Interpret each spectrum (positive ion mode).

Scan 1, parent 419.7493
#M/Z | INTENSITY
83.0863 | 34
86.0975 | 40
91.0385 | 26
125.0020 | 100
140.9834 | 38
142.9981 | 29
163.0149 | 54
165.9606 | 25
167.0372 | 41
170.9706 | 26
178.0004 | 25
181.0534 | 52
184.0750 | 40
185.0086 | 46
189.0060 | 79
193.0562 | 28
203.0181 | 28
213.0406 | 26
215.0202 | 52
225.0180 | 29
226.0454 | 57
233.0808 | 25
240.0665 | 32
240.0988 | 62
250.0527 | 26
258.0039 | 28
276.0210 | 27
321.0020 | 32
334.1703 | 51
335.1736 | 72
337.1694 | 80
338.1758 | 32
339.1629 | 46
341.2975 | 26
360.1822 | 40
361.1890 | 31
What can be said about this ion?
No formula scored well. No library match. tR 11.1 min.

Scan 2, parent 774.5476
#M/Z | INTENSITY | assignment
125.0009 | 6 | C2H6O4P+
184.0743 | 100 | C5H15NO4P+
185.0784 | 9 | 
385.2747 | 8 | 
390.2812 | 2 | 
633.5241 | 2 | 
637.5537 | 11 | 
638.5535 | 3 | 
770.5884 | 2 | 
772.5826 | 26 | 
774.5447 | 2 | precursor
What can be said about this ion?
Ion formula probably C45H77NO7P+. Likely class: Glycerophospholipids. Estimated probability 0.80. tR 11.3 min.

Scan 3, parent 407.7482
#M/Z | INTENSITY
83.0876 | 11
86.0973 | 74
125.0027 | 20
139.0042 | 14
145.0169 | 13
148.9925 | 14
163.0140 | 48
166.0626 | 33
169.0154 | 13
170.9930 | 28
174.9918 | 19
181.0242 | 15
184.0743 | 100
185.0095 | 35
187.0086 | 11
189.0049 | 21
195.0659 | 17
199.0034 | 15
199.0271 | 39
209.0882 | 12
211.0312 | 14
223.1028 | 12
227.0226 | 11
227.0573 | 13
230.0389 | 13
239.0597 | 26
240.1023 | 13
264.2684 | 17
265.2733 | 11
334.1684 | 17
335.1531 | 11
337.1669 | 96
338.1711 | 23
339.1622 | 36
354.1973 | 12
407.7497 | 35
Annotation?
No formula scored well. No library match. tR 12.4 min.

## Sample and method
Mass spectrometer: maXis 4G
Study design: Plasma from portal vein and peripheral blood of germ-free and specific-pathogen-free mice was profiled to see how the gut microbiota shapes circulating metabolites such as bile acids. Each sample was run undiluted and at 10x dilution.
This injection: run type: blank
Study: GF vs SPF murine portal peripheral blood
